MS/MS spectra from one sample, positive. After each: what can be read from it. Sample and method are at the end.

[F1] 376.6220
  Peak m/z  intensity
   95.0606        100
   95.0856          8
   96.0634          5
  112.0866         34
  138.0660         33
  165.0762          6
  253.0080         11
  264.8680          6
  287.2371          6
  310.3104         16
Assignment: Low-mass fragments fit 138.0660 C6H8N3O+, 112.0866 C5H10N3+, 95.0856 C7H11+, 95.0606 C5H7N2+. RT = 785 s

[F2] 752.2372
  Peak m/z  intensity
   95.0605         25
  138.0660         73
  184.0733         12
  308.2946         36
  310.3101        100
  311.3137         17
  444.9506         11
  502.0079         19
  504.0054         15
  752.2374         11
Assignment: Low-mass fragments fit 138.0660 C6H8N3O+, 95.0605 C5H7N2+. RT = 787 s

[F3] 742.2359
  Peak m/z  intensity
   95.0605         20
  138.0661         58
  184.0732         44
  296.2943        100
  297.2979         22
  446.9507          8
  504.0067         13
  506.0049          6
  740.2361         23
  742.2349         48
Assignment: Low-mass fragments fit 138.0661 C6H8N3O+, 95.0605 C5H7N2+. RT = 787 s

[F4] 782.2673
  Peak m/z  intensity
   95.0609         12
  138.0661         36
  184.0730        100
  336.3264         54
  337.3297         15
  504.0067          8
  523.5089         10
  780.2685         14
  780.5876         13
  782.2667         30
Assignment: Low-mass fragments fit 138.0661 C6H8N3O+, 95.0609 C5H7N2+. RT = 813 s

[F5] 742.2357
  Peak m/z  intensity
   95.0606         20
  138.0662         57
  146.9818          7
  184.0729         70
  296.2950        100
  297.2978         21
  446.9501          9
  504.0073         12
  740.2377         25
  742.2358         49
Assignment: Low-mass fragments fit 138.0662 C6H8N3O+, 95.0606 C5H7N2+. RT = 820 s

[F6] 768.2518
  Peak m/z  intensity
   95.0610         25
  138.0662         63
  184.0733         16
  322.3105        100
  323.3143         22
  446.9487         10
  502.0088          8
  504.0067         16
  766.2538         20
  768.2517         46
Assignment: Low-mass fragments fit 138.0662 C6H8N3O+, 95.0610 C5H7N2+. RT = 823 s

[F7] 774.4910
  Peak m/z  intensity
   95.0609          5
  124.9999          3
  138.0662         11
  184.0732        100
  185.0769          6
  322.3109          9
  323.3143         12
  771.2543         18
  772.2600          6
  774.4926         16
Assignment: Low-mass fragments fit 138.0662 C6H8N3O+, 95.0609 C5H7N2+. RT = 827 s

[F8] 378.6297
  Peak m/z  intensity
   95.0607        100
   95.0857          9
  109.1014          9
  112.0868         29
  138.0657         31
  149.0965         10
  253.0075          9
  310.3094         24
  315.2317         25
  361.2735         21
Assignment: Low-mass fragments fit 149.0965 C10H13O+, 138.0657 C6H8N3O+, 112.0868 C5H10N3+, 109.1014 C8H13+, 95.0857 C7H11+, 95.0607 C5H7N2+. RT = 841 s

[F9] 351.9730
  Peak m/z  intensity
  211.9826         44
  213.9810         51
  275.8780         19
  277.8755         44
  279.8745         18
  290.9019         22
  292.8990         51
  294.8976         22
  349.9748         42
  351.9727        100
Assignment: Reads as inorganic or metal-containing ion. Confidence 0.80. RT = 849 s

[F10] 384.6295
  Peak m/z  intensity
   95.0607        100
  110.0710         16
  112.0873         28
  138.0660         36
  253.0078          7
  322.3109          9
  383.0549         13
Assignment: Low-mass fragments fit 138.0660 C6H8N3O+, 110.0710 C5H8N3+, 95.0607 C5H7N2+. Often a marker: 110.0710 (histidine immonium); isomers are possible. RT = 854 s

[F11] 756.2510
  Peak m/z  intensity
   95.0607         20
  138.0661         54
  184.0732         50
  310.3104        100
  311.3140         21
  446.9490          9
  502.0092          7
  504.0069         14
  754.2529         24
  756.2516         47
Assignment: Low-mass fragments fit 138.0661 C6H8N3O+, 95.0607 C5H7N2+. RT = 855 s

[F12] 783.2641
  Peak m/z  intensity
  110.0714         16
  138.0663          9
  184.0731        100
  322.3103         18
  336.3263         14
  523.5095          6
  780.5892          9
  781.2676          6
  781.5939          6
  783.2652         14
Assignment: Low-mass fragments fit 138.0663 C6H8N3O+, 110.0714 C5H8N3+. Often a marker: 110.0714 (histidine immonium); isomers are possible. RT = 863 s

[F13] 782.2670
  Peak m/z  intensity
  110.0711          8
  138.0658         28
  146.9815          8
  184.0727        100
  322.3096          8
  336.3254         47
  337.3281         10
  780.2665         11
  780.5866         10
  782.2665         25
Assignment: Low-mass fragments fit 138.0658 C6H8N3O+, 110.0711 C5H8N3+. RT = 871 s

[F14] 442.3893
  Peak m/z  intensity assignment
   85.0288         53  C4H5O2+
   95.0856          4   C7H11+
  123.1170          4   C9H15+
  144.1021          5 C7H14NO2+
  159.0771          3
  159.1168          3  C12H15+
  409.3463         24
  410.3490          9
  440.3567          3
  442.3888        100 C26H52NO4+ (precursor)
Assignment: Best ion formula, uncertain: C26H52NO4+. Class: Fatty Acyls. Confidence 0.80. RT = 875 s

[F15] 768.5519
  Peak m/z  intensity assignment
   86.0966         16  C5H12N+
  110.0713         17
  138.0662         39
  146.9815        100 C2H5NaO4P+
  184.0732         75
  310.3106         24 C20H40NO+
  322.3104         23 C21H40NO+
  324.3254         39 C21H42NO+
  563.5034         14
  768.5504         83 C41H80NNaO8P+ (precursor)
Assignment: Likely the lipid PC 33:1 (C41H80NO8P, [M+Na]+). Confidence 0.76. RT = 875 s

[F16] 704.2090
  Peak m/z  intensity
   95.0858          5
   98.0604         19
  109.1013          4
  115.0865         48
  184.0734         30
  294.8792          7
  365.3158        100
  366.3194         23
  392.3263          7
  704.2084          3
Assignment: Low-mass fragments fit 115.0865 C5H11N2O+, 98.0604 C5H8NO+. RT = 879 s

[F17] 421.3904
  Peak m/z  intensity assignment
   95.0602          6  C5H7N2+
   96.0563          5  C4H6N3+
  124.0870        100 C6H10N3+
  125.0905          6
  141.1135         17 C6H13N4+
  421.3898         90 C25H49N4O+ (precursor)
Assignment: Best ion formula, uncertain: C25H49N4O+. Confidence 0.69. RT = 882 s

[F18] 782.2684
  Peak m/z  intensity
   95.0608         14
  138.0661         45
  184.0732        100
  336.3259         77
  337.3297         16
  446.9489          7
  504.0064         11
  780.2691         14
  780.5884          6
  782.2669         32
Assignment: Low-mass fragments fit 138.0661 C6H8N3O+, 95.0608 C5H7N2+. RT = 907 s

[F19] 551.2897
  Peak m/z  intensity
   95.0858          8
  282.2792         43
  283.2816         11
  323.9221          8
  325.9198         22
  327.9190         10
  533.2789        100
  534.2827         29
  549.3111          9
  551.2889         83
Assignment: Ranked ion formulas (unconfirmed): C35H39N2O4+ (45% of fragment height). If right, neutral C35H38N2O4, [M+H]+. If C35H39N2O4+: fragment formulas: 533.2789 C35H37N2O3+, 95.0858 C7H11+. Precursor loses H2O to 533.2789. RT = 908 s

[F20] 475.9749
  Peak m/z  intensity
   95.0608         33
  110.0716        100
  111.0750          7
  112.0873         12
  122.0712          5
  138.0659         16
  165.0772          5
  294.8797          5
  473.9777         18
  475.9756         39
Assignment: Low-mass fragments fit 138.0659 C6H8N3O+, 122.0712 C6H8N3+, 95.0608 C5H7N2+. RT = 914 s

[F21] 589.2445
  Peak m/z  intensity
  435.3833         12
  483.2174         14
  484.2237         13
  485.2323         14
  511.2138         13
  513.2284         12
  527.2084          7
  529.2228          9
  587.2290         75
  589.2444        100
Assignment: Best ion formula, uncertain: C35H33N4O5+. RT = 915 s

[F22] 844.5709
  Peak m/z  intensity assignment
   86.0971          2
  126.0549          2
  138.0555          4
  184.0731        100 C5H15NO4P+
  185.0768          6
  186.0762          3
  204.0867         12 C8H14NO5+
  665.4745          4 C35H70O9P+
  844.5692         11 C45H83NO11P+ (precursor)
Assignment: Best ion formula, uncertain: C45H83NO11P+. RT = 930 s

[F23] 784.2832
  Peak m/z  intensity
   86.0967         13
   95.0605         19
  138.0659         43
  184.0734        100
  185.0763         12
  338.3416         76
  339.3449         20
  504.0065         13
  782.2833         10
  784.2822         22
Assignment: Low-mass fragments fit 138.0659 C6H8N3O+, 95.0605 C5H7N2+, 86.0967 C5H12N+. RT = 948 s

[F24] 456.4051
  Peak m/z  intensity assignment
   85.0289         46  C4H5O2+
  144.1013          5 C7H14NO2+
  456.4046        100 C27H54NO4+ (precursor)
Assignment: Best ion formula, uncertain: C27H54NO4+. Class: Fatty Acyls. A better scan would help confirm this. Confidence 0.78. RT = 948 s

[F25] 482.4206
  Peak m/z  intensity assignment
   85.0287         53  C4H5O2+
  122.0718          5
  144.1022          5 C7H14NO2+
  482.4202        100 C29H56NO4+ (precursor)
Assignment: Best ion formula, uncertain: C29H56NO4+. Class: Fatty Acyls. Confidence 0.73. RT = 959 s

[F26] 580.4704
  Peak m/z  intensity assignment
   86.0969          9  C5H12N+
  104.1072        100 C5H14NO+
  105.1098          5
  124.9999         14 C2H6O4P+
  166.0624          4
  184.0733         49 C5H15NO4P+
  185.0767          4
  578.4525          6
  580.4695         90 C31H67NO6P+ (precursor)
Assignment: C31H67NO6P+; most likely C31H66NO6P as [M+H]+. No structure assigned. Class: Glycerophospholipids. Confidence 0.97. RT = 959 s

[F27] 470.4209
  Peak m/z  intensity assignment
   85.0290         56  C4H5O2+
  110.0716         14
  470.4202        100 C28H56NO4+ (precursor)
Assignment: Best ion formula, uncertain: C28H56NO4+. Class: Fatty Acyls. Confidence 0.68. RT = 976 s

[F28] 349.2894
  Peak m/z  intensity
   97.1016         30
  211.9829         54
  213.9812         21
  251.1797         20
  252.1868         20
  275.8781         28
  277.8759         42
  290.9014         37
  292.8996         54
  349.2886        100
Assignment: Low-mass fragments fit 97.1016 C7H13+. RT = 1016 s

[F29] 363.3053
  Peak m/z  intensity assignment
   81.0704         15    C6H9+
   95.0863          6   C7H11+
  109.1016         10   C8H13+
  155.0855          5  C12H11+
  157.1012         14  C12H13+
  183.1168          9  C14H15+
  197.1323          7  C15H17+
  211.1483          7  C16H19+
  225.1638          6  C17H21+
  363.3045        100 C27H39+ (precursor)
Assignment: Best ion formula, uncertain: C27H39+. Confidence 0.78. RT = 1024 s

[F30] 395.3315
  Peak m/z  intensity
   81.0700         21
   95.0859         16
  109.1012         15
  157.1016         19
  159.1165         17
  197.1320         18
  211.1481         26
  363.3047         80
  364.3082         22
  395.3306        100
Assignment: Ranked ion formulas (unconfirmed): C28H43O+ (94% of fragment height). If C28H43O+: fragment formulas: 363.3047 C27H39+, 211.1481 C16H19+, 197.1320 C15H17+, 159.1165 C12H15+, 157.1016 C12H13+, 109.1012 C8H13+, 95.0859 C7H11+, 81.0700 C6H9+. Precursor loses CH4O to 363.3047. RT = 1039 s

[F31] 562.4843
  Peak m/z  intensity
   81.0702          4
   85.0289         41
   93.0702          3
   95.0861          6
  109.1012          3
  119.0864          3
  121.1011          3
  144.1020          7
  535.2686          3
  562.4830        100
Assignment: Ranked ion formulas (unconfirmed): C35H64NO4+ (87% of fragment height). If C35H64NO4+: peaks explained: 121.1011 C9H13+, 119.0864 C9H11+, 109.1012 C8H13+, 95.0861 C7H11+, 93.0702 C7H9+, 85.0289 C4H5O2+, 81.0702 C6H9+. RT = 1044 s

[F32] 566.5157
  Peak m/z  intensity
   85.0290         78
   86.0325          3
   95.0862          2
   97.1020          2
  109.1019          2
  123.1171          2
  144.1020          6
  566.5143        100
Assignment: Ranked ion formulas (unconfirmed): C35H68NO4+ (86% of fragment height). Low-mass fragments fit 144.1020 C7H14NO2+, 85.0290 C4H5O2+. RT = 1088 s

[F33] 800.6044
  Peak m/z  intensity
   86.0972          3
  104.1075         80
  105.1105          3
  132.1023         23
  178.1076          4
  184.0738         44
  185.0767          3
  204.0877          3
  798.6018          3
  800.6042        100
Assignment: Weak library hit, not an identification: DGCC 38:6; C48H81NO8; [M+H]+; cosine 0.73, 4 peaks. Low-mass fragments fit 132.1023 C6H14NO2+, 104.1075 C5H14NO+. Often a marker: 104.1075 (choline); isomers are possible. RT = 1093 s

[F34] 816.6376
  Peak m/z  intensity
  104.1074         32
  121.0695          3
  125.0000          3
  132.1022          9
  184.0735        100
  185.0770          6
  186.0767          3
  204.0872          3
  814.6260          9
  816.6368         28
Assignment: Tentatively the lipid PC 38:2 (C46H88NO8P, [M+H]+). The selected precursor is its M+2 isotope peak. Confidence 0.69. RT = 1096 s

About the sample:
Sample origin: Verongula (sponge)
Study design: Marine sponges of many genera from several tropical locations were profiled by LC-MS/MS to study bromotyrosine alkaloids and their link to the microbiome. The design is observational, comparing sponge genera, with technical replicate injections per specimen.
Preparation in this study: Freeze-dried sponge tissue extracted in dichloromethane-methanol 1:1, resuspended in methanol; C18 reversed-phase UPLC, Bruker ImpactII Qq-TOF, positive ESI, data-dependent MS/MS.
Sample: method: C18 reversed phase, positive ESI, Bruker ImpactII Qq-TOF; extract: dichloromethane-methanol (1:1); setting: Florida Keys; material: frozen sponge tissue
Project: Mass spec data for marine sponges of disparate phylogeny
Tags: Marine sponge, Natural products
